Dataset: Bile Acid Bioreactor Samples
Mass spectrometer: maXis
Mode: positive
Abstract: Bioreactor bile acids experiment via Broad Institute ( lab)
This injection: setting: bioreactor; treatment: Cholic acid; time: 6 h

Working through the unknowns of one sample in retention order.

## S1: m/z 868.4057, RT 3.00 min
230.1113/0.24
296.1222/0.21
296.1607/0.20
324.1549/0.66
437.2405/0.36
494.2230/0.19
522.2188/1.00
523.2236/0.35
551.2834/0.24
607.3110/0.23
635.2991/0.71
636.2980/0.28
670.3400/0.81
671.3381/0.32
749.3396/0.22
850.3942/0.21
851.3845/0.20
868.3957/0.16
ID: Tentative composition C37H58N9O15+.
Fragment ions: 324.1549 C15H22N3O5+; 635.2991 C24H43N8O12+; 850.3942 C37H56N9O14+ loss of H2O; 868.3957 precursor

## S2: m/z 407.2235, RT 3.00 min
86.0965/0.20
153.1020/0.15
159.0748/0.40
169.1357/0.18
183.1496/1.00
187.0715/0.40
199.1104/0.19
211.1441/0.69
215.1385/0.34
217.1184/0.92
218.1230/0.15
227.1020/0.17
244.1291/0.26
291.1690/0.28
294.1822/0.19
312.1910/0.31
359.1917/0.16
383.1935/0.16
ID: Fragments with one fitting formula: 153.1020 C8H13N2O+, 86.0965 C5H12N+.

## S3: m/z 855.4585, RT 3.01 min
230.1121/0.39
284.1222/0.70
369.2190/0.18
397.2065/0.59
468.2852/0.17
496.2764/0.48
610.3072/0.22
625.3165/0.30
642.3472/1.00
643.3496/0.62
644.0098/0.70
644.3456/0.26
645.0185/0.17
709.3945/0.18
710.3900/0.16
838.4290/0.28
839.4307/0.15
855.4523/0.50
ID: Losses from the precursor: NH3 to 838.4290.

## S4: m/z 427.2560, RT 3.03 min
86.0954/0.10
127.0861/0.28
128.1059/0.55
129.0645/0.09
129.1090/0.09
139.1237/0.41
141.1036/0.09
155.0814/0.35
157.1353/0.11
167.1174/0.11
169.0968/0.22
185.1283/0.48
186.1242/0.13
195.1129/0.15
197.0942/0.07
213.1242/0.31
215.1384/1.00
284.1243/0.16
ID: Fragments with one fitting formula: 169.0968 C8H13N2O2+, 167.1174 C9H15N2O+, 155.0814 C7H11N2O2+, 127.0861 C6H11N2O+. Formula candidates: C20H35N4O6+ (score 0.10, explains 63%).

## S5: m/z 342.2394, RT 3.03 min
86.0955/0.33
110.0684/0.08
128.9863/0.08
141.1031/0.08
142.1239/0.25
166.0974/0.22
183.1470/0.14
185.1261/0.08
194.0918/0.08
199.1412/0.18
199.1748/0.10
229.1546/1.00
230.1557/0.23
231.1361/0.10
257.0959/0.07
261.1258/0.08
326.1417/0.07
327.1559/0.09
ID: Likely formula C17H31N3O4 ([M+H]+, ion C17H32N3O4+).
Possible structures for C17H31N3O4 [M+H]+ (probability): diprotin A, CCC(C)C(N)C(=O)N1CCCC1C(=O)NC(C(=O)O)C(C)CC (14%); Ile-Ile-Pro, CCC(C)C(N)C(=O)NC(C(=O)N1CCCC1C(=O)O)C(C)CC (5%); Ile-Leu-Pro, CCC(C)C(N)C(=O)NC(CC(C)C)C(=O)N1CCCC1C(=O)O (4%); Leu-Pro-Ile, CCC(C)C(NC(=O)C1CCCN1C(=O)C(N)CC(C)C)C(=O)O (3%); something else (74%)
Fragment ions: 86.0955 C5H12N+; 141.1031 C7H13N2O+; 166.0974 C8H12N3O+ loss of C9H20O3; 229.1546 C11H21N2O3+ loss of C6H11NO

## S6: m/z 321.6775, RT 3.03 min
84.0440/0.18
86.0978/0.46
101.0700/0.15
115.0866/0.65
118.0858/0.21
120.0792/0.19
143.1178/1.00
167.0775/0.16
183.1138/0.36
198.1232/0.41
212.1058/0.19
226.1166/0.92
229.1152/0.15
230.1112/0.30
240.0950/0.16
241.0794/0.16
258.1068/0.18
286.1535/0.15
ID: Fragments with one fitting formula: 118.0858 C5H12NO2+, 115.0866 C5H11N2O+, 84.0440 C4H6NO+.

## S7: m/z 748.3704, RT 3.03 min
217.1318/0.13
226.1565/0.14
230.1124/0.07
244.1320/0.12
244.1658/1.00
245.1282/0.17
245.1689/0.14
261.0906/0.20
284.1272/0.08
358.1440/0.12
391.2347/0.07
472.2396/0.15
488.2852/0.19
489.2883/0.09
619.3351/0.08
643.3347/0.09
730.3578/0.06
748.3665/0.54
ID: Likely CSCCC(NC(=O)C(N)CCC(=O)O)C(=O)N1CCCC1C(=O)NC(Cc1ccccc1)C(=O)N1CCCC1C(=O)NC(CCCCN)C(=O)O or a close isomer (C35H53N7O9S, [M+H]+).
Possible structures for C35H53N7O9S [M+H]+ (probability): CSCCC(NC(=O)C(N)CCC(=O)O)C(=O)N1CCCC1C(=O)NC(Cc1ccccc1)C(=O)N1CCCC1C(=O)NC(CCCCN)C(=O)O (74%); something else (26%)
Fragment ions: 217.1318 C11H15N5+•; 244.1658 C11H22N3O3+; 245.1282 C14H17N2O2+; 391.2347 C20H31N4O4+; 472.2396 C20H34N5O8+; 730.3578 C35H52N7O8S+ loss of H2O; 748.3665 precursor

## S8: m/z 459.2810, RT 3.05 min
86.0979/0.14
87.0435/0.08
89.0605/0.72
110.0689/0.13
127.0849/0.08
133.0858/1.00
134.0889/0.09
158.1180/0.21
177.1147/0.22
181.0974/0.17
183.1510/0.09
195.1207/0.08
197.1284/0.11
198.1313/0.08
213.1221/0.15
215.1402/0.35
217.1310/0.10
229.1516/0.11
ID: Fragments with one fitting formula: 133.0858 C6H13O3+, 87.0435 C4H7O2+.

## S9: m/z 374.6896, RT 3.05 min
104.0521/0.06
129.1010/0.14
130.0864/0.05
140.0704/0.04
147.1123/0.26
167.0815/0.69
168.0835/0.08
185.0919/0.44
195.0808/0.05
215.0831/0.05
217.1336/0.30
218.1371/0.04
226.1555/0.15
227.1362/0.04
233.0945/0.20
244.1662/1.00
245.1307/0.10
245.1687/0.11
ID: Fragments with one fitting formula: 167.0815 C8H11N2O2+, 147.1123 C6H15N2O2+, 130.0864 C6H12NO2+.

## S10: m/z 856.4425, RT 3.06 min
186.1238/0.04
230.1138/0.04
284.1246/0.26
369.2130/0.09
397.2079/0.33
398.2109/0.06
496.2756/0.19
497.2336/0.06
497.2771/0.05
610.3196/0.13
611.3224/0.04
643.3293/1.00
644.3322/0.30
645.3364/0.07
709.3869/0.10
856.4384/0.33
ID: Likely formula C37H61N9O14 ([M+H]+, ion C37H62N9O14+).
Possible structures for C37H61N9O14 [M+H]+ (probability): CCC(C)C(NC(=O)C(CCC(=O)O)NC(=O)CNC(=O)C1CCCN1C(=O)C(NC(=O)C(N)CC(N)=O)C(C)C)C(=O)NC(C(=O)NC(CCC(=O)O)C(=O)O)C(C)C (in silico) (7%); CC(C)CC(NC(=O)C(CCC(=O)O)NC(=O)CNC(=O)C1CCCN1C(=O)C(NC(=O)C(N)CC(N)=O)C(C)C)C(=O)NC(C(=O)NC(CCC(=O)O)C(=O)O)C(C)C (in silico) (4%); something else (89%)
Fragment ions: 186.1238 C8H16N3O2+; 369.2130 C17H29N4O5+; 643.3293 C28H47N6O11+; 856.4384 precursor

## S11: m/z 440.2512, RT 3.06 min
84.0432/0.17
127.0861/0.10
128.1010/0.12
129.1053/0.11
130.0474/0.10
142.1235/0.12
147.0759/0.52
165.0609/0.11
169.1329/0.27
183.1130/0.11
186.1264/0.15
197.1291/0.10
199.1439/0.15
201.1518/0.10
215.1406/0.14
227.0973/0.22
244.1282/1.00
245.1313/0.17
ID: Fragments with one fitting formula: 147.0759 C5H11N2O3+, 127.0861 C6H11N2O+.

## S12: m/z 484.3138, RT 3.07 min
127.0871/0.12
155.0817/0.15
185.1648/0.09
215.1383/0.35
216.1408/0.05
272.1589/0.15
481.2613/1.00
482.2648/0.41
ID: Likely formula C23H41N5O6 ([M+H]+, ion C23H42N5O6+). Some main peaks are unassigned, so the spectrum may be mixed.

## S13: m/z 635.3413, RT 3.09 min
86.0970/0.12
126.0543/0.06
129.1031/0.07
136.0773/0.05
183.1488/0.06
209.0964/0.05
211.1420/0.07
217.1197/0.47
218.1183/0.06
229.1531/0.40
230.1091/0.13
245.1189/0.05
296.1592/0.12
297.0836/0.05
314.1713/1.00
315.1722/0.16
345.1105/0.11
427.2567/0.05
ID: Tentative composition C30H47N6O9+.
Fragment ions: 86.0970 C5H12N+; 126.0543 C6H8NO2+; 129.1031 C6H13N2O+; 183.1488 C10H19N2O+; 209.0964 C15H13O+; 217.1197 C10H13N6+; 218.1183 C13H16NO2+; 296.1592 C12H20N6O3+•; 297.0836 C11H13N4O6+; 314.1713 C14H24N3O5+; 345.1105 C20H15N3O3+•

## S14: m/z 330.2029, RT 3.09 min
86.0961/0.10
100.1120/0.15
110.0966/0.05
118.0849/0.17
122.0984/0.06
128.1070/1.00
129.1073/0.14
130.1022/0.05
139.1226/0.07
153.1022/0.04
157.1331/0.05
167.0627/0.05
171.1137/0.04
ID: Tentative composition C15H28N3O5+. The call may need more than this one scan.
Possible structures for C15H27N3O5 [M+H]+ (probability): Thr-Pro-Ile, CCC(C)C(NC(=O)C1CCCN1C(=O)C(N)C(C)O)C(=O)O (19%); Thr-Pro-Leu, CC(C)CC(NC(=O)C1CCCN1C(=O)C(N)C(C)O)C(=O)O (4%); something else (77%)
Fragment ions: 86.0961 C5H12N+; 100.1120 C6H14N+; 110.0966 C7H12N+; 128.1070 C7H14NO+; 139.1226 C8H15N2+ loss of C7H13NO5; 153.1022 C8H13N2O+ loss of C7H15NO4; 157.1331 C8H17N2O+ loss of C7H11NO4; 171.1137 C8H15N2O2+ loss of C7H13NO3

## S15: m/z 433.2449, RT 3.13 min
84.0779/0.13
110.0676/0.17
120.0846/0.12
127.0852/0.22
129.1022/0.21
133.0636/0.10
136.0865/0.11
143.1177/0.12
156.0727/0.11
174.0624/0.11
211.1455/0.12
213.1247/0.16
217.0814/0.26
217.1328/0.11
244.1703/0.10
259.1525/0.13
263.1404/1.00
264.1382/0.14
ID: Fragments with one fitting formula: 143.1177 C7H15N2O+, 136.0865 C7H10N3+, 129.1022 C6H13N2O+.

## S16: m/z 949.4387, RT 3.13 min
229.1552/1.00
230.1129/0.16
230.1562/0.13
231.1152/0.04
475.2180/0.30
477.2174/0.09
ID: Tentative composition C40H69N8O14S2+.
Fragment ions: 229.1552 C11H21N2O3+; 230.1129 C9H16N3O4+

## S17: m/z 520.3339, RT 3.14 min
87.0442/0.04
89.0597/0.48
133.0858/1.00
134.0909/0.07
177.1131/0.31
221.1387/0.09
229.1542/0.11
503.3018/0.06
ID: [M+NH4]+ of C22H46O12, probably undecaethylene glycol, OCCOCCOCCOCCOCCOCCOCCOCCOCCOCCOCCO. A better scan would help confirm this.
Possible structures for C22H46O12 [M+NH4]+ (probability): undecaethylene glycol, OCCOCCOCCOCCOCCOCCOCCOCCOCCOCCOCCO (78%); CCOC(O)COCCOCCOCCOCCOCCOCCOCCOCCOCCO (4%); something else (18%)
Fragment ions: 87.0442 C4H7O2+; 89.0597 C4H9O2+ (piece *CCOCCO); 133.0858 C6H13O3+ (piece *CCOCCOCCO); 221.1387 C10H21O5+ (piece *CCOCCOCCOCCOCCO)

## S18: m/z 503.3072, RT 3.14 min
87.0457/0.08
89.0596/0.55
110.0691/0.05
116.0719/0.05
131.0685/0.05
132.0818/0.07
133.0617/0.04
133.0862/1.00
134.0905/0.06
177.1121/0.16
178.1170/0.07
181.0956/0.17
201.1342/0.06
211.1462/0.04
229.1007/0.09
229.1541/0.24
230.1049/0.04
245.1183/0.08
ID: [M+H]+ of C22H46O12, probably undecaethylene glycol, OCCOCCOCCOCCOCCOCCOCCOCCOCCOCCOCCO.
Possible structures for C22H46O12 [M+H]+ (probability): undecaethylene glycol, OCCOCCOCCOCCOCCOCCOCCOCCOCCOCCOCCO (83%); something else (17%)
Fragment ions: 89.0596 C4H9O2+ (piece *CCOCCO); 133.0862 C6H13O3+ (piece *CCOCCOCCO); 177.1121 C8H17O4+ (piece *CCOCCOCCOCCO); 229.1007 C18H13+

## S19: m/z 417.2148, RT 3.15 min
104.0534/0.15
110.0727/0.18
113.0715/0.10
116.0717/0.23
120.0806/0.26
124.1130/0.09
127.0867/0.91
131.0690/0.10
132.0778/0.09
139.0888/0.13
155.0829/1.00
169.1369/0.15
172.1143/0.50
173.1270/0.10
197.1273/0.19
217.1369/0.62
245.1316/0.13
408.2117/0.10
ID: Composition C21H29N4O5+; not identified further. A better scan would help confirm this.

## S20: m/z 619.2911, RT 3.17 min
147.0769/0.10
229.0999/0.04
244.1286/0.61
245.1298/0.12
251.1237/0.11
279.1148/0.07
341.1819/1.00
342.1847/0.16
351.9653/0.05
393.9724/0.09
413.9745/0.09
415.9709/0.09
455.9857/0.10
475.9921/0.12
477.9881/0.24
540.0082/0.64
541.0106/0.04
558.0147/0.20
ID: Likely formula C29H42N6O7S ([M+H]+, ion C29H43N6O7S+).
Possible structures for C29H42N6O7S [M+H]+ (probability): CSCCC(N)C(=O)NC(Cc1ccccc1)C(=O)N1CCCC1C(=O)N1CCCC1C(=O)NC(CCC(N)=O)C(=O)O (in silico) (19%); something else (81%)
Fragment ions: 147.0769 C5H11N2O3+; 229.0999 C10H17N2O2S+; 244.1286 C10H18N3O4+; 251.1237 C9H19N2O6+; 341.1819 C15H25N4O5+

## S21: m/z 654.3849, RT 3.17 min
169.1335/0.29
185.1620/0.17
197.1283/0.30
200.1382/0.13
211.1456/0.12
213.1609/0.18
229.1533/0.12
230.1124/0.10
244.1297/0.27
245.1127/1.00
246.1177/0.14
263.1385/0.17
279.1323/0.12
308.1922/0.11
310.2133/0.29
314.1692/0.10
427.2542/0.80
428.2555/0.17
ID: Tentative composition C30H52N7O9+. The call may need more than this one scan.
Possible structures for C30H51N7O9 [M+H]+ (probability): CCC(C)C(NC(=O)C(N)CC(N)=O)C(=O)N1CCCC1C(=O)N1CCCC1C(=O)NC(CC(C)C)C(=O)NC(C(=O)O)C(C)O (11%); CC(C)CC(NC(=O)C1CCCN1C(=O)C1CCCN1C(=O)C(CC(C)C)NC(=O)C(N)CC(N)=O)C(=O)NC(C(=O)O)C(C)O (4%); something else (85%)
Fragment ions: 169.1335 C9H17N2O+; 197.1283 C10H17N2O2+; 245.1127 C10H17N2O5+; 263.1385 C14H19N2O3+; 279.1323 C12H17N5O3+•; 308.1922 C11H26N5O5+; 427.2542 C20H35N4O6+

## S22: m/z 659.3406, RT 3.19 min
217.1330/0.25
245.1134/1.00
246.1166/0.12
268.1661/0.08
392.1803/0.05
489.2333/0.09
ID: Likely CC(NC(=O)C(N)C(C)C)C(=O)N1CCCC1C(=O)NC(Cc1ccccc1)C(=O)N1CCCC1C(=O)NC(CCC(=O)O)C(=O)O or a close isomer (C32H46N6O9, [M+H]+).
Possible structures for C32H46N6O9 [M+H]+ (probability): CC(NC(=O)C(N)C(C)C)C(=O)N1CCCC1C(=O)NC(Cc1ccccc1)C(=O)N1CCCC1C(=O)NC(CCC(=O)O)C(=O)O (80%); something else (20%)
Fragment ions: 217.1330 C13H17N2O+; 268.1661 C13H22N3O3+; 489.2333 C24H33N4O7+ loss of C8H14N2O2

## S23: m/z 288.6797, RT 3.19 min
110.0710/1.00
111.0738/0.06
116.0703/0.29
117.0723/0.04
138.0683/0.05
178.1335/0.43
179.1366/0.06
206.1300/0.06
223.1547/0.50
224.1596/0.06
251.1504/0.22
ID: Unknown.

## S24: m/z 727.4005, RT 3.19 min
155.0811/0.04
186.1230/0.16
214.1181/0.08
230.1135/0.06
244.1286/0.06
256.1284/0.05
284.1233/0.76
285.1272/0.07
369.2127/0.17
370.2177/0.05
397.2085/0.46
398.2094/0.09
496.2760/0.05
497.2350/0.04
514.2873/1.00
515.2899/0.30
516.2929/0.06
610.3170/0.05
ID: Tentative composition C32H55N8O11+.
Fragment ions: 155.0811 C7H11N2O2+; 186.1230 C8H16N3O2+; 214.1181 C9H16N3O3+; 230.1135 C9H16N3O4+; 244.1286 C10H18N3O4+; 256.1284 C11H18N3O4+; 284.1233 C12H18N3O5+; 497.2350 C21H33N6O8+; 514.2873 C23H40N5O8+; 610.3170 C27H44N7O9+ loss of C5H11NO2

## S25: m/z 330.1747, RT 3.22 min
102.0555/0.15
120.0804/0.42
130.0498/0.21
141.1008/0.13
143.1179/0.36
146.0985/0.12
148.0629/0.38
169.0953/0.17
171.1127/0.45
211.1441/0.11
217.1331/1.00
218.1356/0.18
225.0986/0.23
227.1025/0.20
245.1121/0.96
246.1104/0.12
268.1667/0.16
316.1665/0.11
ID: Fragments with one fitting formula: 171.1127 C8H15N2O2+, 143.1179 C7H15N2O+, 130.0498 C5H8NO3+, 120.0804 C8H10N+.
